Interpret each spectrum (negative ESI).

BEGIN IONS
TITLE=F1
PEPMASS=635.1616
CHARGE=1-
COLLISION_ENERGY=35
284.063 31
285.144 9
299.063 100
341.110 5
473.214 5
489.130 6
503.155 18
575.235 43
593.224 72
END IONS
Best ion formula, uncertain: C29H31O16-. A better scan would help confirm this. It comes off at 2932 s.
Peaks: 299.063: C9H15O11- | 341.110: C12H21O11- | 503.155: C25H27O11- (loss of C4H4O5)

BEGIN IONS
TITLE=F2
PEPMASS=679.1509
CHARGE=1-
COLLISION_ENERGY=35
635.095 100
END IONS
Best ion formula, uncertain: C30H31O18-. A better scan would help confirm this. It comes off at 2934 s.

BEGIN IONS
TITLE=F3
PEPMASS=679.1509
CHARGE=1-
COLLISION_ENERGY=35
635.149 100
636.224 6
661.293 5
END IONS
Best ion formula, uncertain: C30H31O18-. A better scan would help confirm this. Some main peaks are unassigned, so the spectrum may be mixed. It comes off at 2935 s.

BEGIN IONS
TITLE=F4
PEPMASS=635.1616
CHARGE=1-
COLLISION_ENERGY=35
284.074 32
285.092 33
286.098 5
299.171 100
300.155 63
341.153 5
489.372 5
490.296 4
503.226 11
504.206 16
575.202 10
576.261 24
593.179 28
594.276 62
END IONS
Best ion formula, uncertain: C29H31O16-. A better scan would help confirm this. It comes off at 2938 s.

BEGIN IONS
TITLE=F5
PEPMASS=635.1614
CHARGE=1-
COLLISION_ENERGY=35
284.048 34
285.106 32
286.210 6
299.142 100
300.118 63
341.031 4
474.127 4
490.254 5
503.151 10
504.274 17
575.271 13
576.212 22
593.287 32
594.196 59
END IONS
Best ion formula, uncertain: C29H31O16-. A better scan would help confirm this. It comes off at 2939 s.

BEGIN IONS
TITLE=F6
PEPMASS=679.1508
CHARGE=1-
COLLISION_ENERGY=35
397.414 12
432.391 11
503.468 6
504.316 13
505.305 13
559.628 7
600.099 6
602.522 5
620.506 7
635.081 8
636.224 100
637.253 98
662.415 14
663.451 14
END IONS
Best ion formula, uncertain: C30H31O18-. Some main peaks are unassigned, so the spectrum may be mixed. It comes off at 2943 s.

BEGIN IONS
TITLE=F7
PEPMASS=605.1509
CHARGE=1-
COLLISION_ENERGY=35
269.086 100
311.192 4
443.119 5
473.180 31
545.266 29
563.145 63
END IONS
Composition C28H29O15-; not identified further. A better scan would help confirm this. It comes off at 2946 s.

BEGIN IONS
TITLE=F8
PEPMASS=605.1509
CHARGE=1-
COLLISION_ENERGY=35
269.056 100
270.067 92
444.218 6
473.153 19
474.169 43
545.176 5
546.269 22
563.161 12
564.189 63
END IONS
Composition C28H29O15-; not identified further. A better scan would help confirm this. Some main peaks are unassigned, so the spectrum may be mixed. It comes off at 2949 s.

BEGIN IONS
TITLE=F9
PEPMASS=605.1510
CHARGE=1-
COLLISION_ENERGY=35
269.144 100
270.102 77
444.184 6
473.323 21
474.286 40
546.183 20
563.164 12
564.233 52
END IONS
Best ion formula, uncertain: C28H29O15-. A better scan would help confirm this. Some main peaks are unassigned, so the spectrum may be mixed. It comes off at 2950 s.

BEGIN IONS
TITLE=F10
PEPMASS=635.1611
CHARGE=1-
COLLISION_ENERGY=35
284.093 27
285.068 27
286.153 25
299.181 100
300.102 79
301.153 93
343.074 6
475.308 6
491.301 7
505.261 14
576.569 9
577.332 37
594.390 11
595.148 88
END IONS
Best ion formula, uncertain: C29H31O16-. A better scan would help confirm this. It comes off at 2951 s.

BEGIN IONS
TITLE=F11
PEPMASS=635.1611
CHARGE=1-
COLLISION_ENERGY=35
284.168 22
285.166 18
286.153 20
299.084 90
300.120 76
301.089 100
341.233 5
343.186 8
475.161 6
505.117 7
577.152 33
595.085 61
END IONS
Best ion formula, uncertain: C29H31O16-. A better scan would help confirm this. It comes off at 2952 s.

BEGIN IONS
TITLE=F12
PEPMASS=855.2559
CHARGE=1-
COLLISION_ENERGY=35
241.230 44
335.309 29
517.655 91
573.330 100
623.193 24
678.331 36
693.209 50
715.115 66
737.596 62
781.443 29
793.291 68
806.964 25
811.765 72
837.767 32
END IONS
Best ion formula, uncertain: C38H47O22-. A better scan would help confirm this. Some main peaks are unassigned, so the spectrum may be mixed. It comes off at 2965 s.

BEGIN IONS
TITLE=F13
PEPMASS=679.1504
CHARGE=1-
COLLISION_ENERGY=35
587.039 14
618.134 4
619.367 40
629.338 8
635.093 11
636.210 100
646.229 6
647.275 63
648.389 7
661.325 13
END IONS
Best ion formula, uncertain: C30H31O18-. A better scan would help confirm this. Some main peaks are unassigned, so the spectrum may be mixed. It comes off at 2966 s.

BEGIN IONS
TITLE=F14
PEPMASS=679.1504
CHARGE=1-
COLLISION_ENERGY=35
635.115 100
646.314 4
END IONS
Best ion formula, uncertain: C30H31O18-. A better scan would help confirm this. Some main peaks are unassigned, so the spectrum may be mixed. It comes off at 2968 s.

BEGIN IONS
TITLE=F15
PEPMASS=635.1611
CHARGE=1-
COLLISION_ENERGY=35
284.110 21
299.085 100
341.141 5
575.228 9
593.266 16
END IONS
Best ion formula, uncertain: C29H31O16-. A better scan would help confirm this. It comes off at 2968 s.

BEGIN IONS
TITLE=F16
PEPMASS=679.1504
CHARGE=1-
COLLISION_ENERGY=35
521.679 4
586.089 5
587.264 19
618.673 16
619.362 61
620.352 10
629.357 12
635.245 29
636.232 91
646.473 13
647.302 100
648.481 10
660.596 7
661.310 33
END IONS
Best ion formula, uncertain: C30H31O18-. A better scan would help confirm this. Some main peaks are unassigned, so the spectrum may be mixed. It comes off at 2968 s.

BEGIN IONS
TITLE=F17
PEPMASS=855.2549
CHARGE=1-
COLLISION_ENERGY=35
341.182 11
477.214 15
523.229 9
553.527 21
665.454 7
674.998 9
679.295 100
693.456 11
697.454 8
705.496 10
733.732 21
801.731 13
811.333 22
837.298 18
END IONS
Best ion formula, uncertain: C38H47O22-. A better scan would help confirm this. It comes off at 2968 s.

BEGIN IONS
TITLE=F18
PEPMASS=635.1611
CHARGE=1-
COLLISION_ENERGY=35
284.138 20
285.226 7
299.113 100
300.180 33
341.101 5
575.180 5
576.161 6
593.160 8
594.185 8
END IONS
Best ion formula, uncertain: C29H31O16-. A better scan would help confirm this. It comes off at 2970 s.
Peaks: 299.113: C14H19O7-

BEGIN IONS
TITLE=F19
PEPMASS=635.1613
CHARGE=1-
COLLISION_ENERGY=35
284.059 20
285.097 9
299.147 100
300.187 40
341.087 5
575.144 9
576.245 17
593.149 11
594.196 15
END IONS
Composition C29H31O16-; not identified further. A better scan would help confirm this. It comes off at 2973 s.

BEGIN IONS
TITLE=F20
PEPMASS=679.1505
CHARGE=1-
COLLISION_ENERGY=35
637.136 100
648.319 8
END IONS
Best ion formula, uncertain: C30H31O18-. A better scan would help confirm this. It comes off at 2974 s.

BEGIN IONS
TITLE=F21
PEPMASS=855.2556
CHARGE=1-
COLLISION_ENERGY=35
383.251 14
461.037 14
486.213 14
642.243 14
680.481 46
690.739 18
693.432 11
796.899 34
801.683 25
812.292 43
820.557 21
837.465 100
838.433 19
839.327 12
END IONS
Best ion formula, uncertain: C38H47O22-. A better scan would help confirm this. Some main peaks are unassigned, so the spectrum may be mixed. It comes off at 2975 s.

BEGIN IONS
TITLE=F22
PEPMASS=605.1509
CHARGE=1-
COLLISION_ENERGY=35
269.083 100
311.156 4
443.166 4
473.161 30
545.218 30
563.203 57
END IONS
Composition C28H29O15-; not identified further. A better scan would help confirm this. Some main peaks are unassigned, so the spectrum may be mixed. It comes off at 2981 s.

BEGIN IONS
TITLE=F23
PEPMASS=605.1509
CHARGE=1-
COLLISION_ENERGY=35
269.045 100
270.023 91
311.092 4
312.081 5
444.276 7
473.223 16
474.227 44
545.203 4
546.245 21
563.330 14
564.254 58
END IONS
Composition C28H29O15-; not identified further. A better scan would help confirm this. It comes off at 2982 s.
Peaks: 269.045: C15H9O5- | 311.092: C18H15O5-

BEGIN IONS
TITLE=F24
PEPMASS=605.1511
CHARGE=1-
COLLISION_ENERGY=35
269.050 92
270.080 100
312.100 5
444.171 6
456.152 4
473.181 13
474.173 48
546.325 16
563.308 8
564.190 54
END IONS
Best ion formula, uncertain: C28H29O15-. A better scan would help confirm this. Some main peaks are unassigned, so the spectrum may be mixed. It comes off at 2984 s.

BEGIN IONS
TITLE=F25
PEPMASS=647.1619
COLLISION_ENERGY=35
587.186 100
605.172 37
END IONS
Composition C30H31O16-; not identified further. A better scan would help confirm this. Some main peaks are unassigned, so the spectrum may be mixed. It comes off at 2984 s.

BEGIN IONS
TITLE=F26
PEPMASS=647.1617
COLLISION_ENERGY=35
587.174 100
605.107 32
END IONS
Composition C30H31O16-; not identified further. A better scan would help confirm this. It comes off at 2986 s.

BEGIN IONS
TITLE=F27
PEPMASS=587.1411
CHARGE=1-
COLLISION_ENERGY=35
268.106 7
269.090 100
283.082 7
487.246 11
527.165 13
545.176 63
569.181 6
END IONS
Composition C28H27O14-; not identified further. Another ion of the same compound would help confirm this. It comes off at 2991 s.

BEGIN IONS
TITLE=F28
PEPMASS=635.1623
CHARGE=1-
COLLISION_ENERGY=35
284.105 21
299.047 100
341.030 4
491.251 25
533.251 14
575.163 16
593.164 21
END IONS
Best ion formula, uncertain: C29H31O16-. A better scan would help confirm this. Some main peaks are unassigned, so the spectrum may be mixed. It comes off at 3000 s.

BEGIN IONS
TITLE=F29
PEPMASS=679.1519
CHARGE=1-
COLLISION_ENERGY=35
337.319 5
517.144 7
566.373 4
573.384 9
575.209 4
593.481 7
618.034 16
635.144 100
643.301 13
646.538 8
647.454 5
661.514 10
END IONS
Best ion formula, uncertain: C30H31O18-. A better scan would help confirm this. Some main peaks are unassigned, so the spectrum may be mixed. It comes off at 3002 s.

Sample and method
Listed for the study as a whole: Petroselinum crispum, blank sample
Instrument: LTQ-FT (Thermo Fisher Scientific)
Sample: cultivar: Paramount; organism: Petroselinum crispum; tissue: shoot
Project: LC-MS analysis of parsley
